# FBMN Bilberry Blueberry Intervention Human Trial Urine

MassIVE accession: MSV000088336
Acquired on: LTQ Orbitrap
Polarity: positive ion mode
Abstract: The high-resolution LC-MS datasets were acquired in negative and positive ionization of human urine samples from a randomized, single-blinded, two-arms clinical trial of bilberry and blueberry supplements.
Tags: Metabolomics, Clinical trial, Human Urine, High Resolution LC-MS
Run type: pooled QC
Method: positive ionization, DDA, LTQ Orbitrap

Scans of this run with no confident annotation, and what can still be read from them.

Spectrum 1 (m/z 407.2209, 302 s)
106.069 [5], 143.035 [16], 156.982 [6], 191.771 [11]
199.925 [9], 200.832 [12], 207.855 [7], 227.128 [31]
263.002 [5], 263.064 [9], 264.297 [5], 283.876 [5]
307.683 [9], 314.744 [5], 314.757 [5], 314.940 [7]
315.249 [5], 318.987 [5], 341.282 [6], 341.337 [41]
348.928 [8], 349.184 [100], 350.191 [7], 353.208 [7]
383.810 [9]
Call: Ion formula C18H35N2O6S+; adduct and structure open. This scan alone may not settle the call. Much of the strong signal is not assigned to this ion.

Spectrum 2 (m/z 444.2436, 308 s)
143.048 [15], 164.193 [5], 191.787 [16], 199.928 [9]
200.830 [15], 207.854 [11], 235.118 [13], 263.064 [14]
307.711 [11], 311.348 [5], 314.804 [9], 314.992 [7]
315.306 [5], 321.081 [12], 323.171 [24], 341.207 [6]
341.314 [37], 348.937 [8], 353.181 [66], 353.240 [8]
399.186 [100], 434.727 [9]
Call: Precursor loses C2H7N to 399.186, C3H9NO2 to 353.181.

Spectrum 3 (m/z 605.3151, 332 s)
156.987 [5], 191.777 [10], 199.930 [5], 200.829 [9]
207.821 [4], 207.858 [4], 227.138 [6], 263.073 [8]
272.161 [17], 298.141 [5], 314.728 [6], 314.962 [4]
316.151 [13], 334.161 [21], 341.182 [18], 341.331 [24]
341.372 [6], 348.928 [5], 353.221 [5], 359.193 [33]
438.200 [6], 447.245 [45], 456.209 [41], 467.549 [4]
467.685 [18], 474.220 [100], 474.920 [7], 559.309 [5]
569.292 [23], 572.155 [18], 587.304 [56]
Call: Precursor loses H2O to 587.304, 2 H2O to 569.292.

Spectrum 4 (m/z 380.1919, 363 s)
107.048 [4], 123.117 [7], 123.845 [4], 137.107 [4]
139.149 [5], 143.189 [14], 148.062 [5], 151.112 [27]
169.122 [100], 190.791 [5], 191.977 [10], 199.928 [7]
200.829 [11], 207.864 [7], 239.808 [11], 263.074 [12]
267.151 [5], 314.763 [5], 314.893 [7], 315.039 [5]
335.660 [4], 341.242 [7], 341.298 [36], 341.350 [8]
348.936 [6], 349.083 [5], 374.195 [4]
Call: Unassigned.

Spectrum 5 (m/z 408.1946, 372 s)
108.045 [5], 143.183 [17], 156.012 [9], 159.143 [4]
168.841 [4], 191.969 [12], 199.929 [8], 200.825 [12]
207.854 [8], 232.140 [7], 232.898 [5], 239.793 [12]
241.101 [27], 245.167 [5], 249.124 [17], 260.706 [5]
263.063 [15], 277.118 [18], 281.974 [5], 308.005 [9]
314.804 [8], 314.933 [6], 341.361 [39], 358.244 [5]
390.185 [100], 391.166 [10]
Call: Best ion formula, uncertain: C20H30N3O4S+. Another ion of the same compound would help confirm this.
Peak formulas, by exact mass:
- 108.045 = C6H6NO+
- 156.012 = C6H6NO2S+
- 245.167 = C12H25N2OS+
- 249.124 = C13H17N2O3+
- 277.118 = C14H17N2O4+
- 390.185 = C20H28N3O3S+ loss of H2O

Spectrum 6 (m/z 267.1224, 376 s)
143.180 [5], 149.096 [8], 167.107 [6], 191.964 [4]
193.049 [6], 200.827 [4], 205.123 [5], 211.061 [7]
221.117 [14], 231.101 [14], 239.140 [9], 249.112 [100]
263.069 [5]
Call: C14H19O5+; most likely C14H18O5 as [M+H]+. No structure assigned.
Peak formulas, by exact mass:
- 149.096 = C10H13O+
- 167.107 = C10H15O2+
- 193.049 = C10H9O4+ loss of C4H10O
- 205.123 = C13H17O2+ loss of CH2O3
- 221.117 = C13H17O3+ loss of CH2O2
- 231.101 = C14H15O3+ loss of 2 H2O
- 249.112 = C14H17O4+ loss of H2O

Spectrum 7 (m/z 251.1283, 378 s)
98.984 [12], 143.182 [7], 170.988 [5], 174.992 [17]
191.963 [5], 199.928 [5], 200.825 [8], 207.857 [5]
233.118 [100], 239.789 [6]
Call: Best ion formula, uncertain: C14H19O4+. Another ion of the same compound would help confirm this.
Peak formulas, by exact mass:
- 233.118 = C14H17O3+ loss of H2O

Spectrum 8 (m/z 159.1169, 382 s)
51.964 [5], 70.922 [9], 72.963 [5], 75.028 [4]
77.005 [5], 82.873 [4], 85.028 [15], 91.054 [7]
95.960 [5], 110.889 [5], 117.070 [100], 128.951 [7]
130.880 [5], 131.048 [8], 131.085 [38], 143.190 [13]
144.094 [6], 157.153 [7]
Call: Best ion formula, uncertain: C12H15+. This scan alone may not settle the call.
Peak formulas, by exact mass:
- 91.054 = C7H7+ loss of C5H8
- 117.070 = C9H9+ loss of C3H6
- 131.085 = C10H11+ loss of C2H4

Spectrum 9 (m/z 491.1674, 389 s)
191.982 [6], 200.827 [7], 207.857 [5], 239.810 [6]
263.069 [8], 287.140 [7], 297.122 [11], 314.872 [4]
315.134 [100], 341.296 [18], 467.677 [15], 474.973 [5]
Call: Best ion formula, uncertain: C26H28NaO8+.
Peak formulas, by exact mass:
- 263.069 = C17H11O3+
- 287.140 = C19H20NaO+
- 315.134 = C20H20NaO2+

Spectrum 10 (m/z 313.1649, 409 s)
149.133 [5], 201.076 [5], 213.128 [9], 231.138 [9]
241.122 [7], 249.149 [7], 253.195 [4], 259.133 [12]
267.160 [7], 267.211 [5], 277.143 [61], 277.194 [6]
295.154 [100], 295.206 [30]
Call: C16H25O6+; most likely C16H24O6 as [M+H]+. No structure assigned.
Peak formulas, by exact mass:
- 149.133 = C11H17+
- 201.076 = C9H13O5+
- 213.128 = C15H17O+
- 231.138 = C15H19O2+ loss of CH6O4
- 241.122 = C16H17O2+ loss of H8O4
- 249.149 = C15H21O3+ loss of CH2O2 + H2O
- 259.133 = C16H19O3+ loss of 3 H2O
- 277.143 = C16H21O4+ loss of 2 H2O
- 295.154 = C16H23O5+ loss of H2O

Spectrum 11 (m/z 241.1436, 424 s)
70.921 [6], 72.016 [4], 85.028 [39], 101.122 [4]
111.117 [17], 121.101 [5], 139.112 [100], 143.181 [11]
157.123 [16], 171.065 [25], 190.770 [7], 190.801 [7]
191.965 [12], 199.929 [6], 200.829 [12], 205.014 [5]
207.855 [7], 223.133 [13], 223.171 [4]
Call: Best ion formula, uncertain: C13H21O4+. This scan alone may not settle the call.
Peak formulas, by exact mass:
- 85.028 = C4H5O2+
- 111.117 = C8H15+
- 121.101 = C9H13+
- 139.112 = C9H15O+
- 157.123 = C9H17O2+ loss of C4H4O2
- 171.065 = C8H11O4+ loss of C5H10
- 223.133 = C13H19O3+ loss of H2O

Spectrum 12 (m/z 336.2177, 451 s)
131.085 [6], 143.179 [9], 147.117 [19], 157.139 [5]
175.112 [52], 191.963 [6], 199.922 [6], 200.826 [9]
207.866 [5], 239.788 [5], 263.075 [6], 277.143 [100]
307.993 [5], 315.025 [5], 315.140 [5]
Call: Best ion formula, uncertain: C19H30NO4+. This scan alone may not settle the call.
Peak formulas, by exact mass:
- 131.085 = C10H11+
- 143.179 = C10H23+
- 147.117 = C11H15+
- 175.112 = C12H15O+
- 277.143 = C16H21O4+ loss of C3H9N

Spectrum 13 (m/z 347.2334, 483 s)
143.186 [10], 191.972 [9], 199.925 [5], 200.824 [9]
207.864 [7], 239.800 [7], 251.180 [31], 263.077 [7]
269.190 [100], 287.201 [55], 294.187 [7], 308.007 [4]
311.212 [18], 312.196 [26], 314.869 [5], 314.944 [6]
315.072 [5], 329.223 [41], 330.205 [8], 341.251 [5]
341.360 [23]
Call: C20H31N2O3+; most likely C20H30N2O3 as [M+H]+. No structure assigned.

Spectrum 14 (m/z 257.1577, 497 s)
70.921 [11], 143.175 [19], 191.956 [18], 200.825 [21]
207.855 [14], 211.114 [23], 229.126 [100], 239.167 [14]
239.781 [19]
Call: Precursor loses C2H4 to 229.126. Ranked ion formulas (unconfirmed): C14H25O2S+ 0.11.

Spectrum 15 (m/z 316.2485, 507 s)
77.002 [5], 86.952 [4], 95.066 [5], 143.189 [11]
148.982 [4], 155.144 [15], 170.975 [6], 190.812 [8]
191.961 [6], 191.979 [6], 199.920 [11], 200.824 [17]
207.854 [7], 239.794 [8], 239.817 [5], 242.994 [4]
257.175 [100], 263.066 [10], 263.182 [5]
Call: Best ion formula, uncertain: C17H34NO4+.

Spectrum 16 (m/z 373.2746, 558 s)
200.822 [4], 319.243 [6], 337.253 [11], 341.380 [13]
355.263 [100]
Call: Best ion formula, uncertain: C24H37O3+.
Peak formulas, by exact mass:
- 337.253 = C24H33O+ loss of 2 H2O
- 355.263 = C24H35O2+ loss of H2O
Candidates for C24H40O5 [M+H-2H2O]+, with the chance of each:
- 24% Muricholic acid, CC(CCC(=O)O)C1CCC2C3C(O)C(O)C4CC(O)CCC4(C)C3CCC12C
- 3% cholic acid, CC(CCC(=O)O)C1CCC2C3C(O)CC4CC(O)CCC4(C)C3CC(O)C12C
- 73% other

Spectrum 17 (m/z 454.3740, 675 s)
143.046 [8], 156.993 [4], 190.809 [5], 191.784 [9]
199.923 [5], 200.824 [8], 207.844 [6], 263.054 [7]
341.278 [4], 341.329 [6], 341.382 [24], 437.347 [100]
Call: Precursor loses NH3 to 437.347.
